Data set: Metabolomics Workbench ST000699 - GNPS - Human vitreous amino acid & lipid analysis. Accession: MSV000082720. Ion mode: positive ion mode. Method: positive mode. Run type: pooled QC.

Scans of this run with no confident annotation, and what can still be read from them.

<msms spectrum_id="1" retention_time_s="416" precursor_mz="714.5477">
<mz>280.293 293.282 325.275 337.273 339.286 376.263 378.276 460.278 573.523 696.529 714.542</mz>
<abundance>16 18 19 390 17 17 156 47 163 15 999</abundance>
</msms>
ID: Best ion formula, uncertain: C40H77NO7P+. A better scan would help confirm this. Estimated probability 0.66.
Fragment ions: 293.282 = C20H37O+; 325.275 = C20H37O3+; 337.273 = C21H37O3+; 339.286 = C21H39O3+; 460.278 = C23H43NO6P+; 573.523 = C38H69O3+; 714.542 = C40H77NO7P+ precursor

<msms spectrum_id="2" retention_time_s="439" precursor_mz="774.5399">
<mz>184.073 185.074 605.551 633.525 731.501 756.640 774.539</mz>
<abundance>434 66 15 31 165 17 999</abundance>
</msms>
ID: Best ion formula, uncertain: C43H78NNaO7P+. Class: Glycerophospholipids. This ion alone may not settle the call. Estimated probability 0.90.
Fragment ions: 731.501 = C41H73NaO7P+; 774.539 = C43H78NNaO7P+ precursor

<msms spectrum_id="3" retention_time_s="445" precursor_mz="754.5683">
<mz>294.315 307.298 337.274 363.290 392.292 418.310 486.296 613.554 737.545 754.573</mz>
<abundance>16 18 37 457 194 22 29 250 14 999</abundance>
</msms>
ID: Tentatively the lipid PE O-38:4 (C43H80NO7P, [M+H]+). Estimated probability 0.60.
Fragment ions: 337.274 = C21H37O3+; 363.290 = C23H39O3+; 418.310 = C22H45NO4P+; 486.296 = C25H45NO6P+; 613.554 = C41H73O3+; 754.573 = C43H81NO7P+ precursor

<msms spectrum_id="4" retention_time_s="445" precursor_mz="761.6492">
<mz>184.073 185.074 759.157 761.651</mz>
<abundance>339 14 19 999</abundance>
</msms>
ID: Likely formula C43H89N2O6P ([M+H]+, ion C43H90N2O6P+). Estimated probability 0.87.
Fragment ions: 184.073 = C5H15NO4P+; 761.651 = C43H90N2O6P+ precursor

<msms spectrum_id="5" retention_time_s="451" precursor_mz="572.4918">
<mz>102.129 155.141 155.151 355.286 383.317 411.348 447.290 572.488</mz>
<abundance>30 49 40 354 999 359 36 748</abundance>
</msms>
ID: Likely formula C33H62O6 ([M+NH4]+, ion C33H66NO6+). Estimated probability 0.99.
Fragment ions: 355.286 = C21H39O4+; 383.317 = C23H43O4+; 411.348 = C25H47O4+; 572.488 = C33H66NO6+ precursor

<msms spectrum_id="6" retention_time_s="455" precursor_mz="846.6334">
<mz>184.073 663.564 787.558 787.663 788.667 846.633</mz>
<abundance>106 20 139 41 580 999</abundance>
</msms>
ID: Best ion formula, uncertain: C48H90NNaO7P+. This ion alone may not settle the call.

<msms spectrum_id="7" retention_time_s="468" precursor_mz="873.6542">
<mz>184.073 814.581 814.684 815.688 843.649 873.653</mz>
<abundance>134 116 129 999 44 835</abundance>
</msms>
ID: Best ion formula, uncertain: C50H92NNaO7P+. The selected precursor is its M+1 isotope peak.

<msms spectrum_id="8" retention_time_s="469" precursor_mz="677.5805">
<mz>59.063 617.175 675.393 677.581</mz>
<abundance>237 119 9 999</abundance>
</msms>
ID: Best ion formula, uncertain: C41H77N2O5+. This ion alone may not settle the call.

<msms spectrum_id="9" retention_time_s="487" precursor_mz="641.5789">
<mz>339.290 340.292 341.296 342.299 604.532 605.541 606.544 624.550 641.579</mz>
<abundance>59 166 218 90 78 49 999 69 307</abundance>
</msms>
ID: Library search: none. Formula candidates: C38H77N2O5+ 0.60. If right, neutral C38H73NO5, [M+NH4]+. Under C38H77N2O5+: main product ions: 624.550 C38H74NO5+, 606.544 C38H72NO4+, 341.296 C23H37N2+, 339.290 C21H39O3+. Precursor loses H2O + NH3 to 606.544.

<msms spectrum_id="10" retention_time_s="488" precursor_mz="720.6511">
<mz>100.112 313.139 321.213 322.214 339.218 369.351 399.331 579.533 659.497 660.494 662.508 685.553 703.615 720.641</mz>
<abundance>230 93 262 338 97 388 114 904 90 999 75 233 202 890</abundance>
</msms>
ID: Best ion formula, uncertain: C45H86NO5+. Estimated probability 0.54.
Chance of each structure for C45H85NO5 [M+H]+: CCCCCCCCC=CCCCCCCCC(=O)OCC(COCCN(CC)CC)OC(=O)CCCCCCCC=CCCCCCCCC 0.49; none of these 0.51
Fragment ions: 100.112 = C6H14N+; 369.351 = C27H45+; 579.533 = C37H71O4+; 720.641 = C45H86NO5+ precursor

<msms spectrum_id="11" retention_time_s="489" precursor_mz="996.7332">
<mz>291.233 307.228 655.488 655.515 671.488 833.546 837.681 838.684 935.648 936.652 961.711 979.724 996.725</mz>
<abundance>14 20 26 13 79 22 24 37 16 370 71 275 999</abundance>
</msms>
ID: Likely the lipid Hex2Cer 42:1;O2 (C54H103NO13, [M+Na]+). This ion alone may not settle the call. Estimated probability 0.80.
Fragment ions: 307.228 = C19H31O3+; 671.488 = C34H71O12+; 996.725 = C54H103NNaO13+ precursor

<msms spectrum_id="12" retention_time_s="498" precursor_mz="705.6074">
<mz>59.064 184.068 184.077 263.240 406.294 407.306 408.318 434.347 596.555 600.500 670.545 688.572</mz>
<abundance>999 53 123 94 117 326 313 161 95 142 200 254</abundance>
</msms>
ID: Best ion formula, uncertain: C43H81N2O5+. This ion alone may not settle the call.

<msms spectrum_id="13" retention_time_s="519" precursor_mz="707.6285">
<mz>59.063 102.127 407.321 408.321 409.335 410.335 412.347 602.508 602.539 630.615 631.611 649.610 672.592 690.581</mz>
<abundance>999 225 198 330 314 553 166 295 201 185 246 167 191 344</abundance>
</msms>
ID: The ion is C43H83N2O5+. This ion alone may not settle the call. Estimated probability 0.96.
Fragment ions: 102.127 = C6H16N+; 630.615 = C42H80NO2+; 631.611 = C41H79N2O2+; 649.610 = C42H81O4+; 672.592 = C43H78NO4+

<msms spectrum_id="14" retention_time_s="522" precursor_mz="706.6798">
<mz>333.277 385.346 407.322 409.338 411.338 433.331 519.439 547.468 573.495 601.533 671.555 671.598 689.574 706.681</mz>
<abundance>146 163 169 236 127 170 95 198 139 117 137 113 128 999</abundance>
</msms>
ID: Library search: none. Formula: undetermined.

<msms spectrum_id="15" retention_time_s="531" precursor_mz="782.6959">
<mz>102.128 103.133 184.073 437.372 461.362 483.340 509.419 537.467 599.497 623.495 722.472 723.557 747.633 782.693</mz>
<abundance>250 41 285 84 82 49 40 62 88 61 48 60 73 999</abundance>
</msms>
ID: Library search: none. Formula: undetermined. Fragments with one fitting formula: 102.128 C6H16N+.
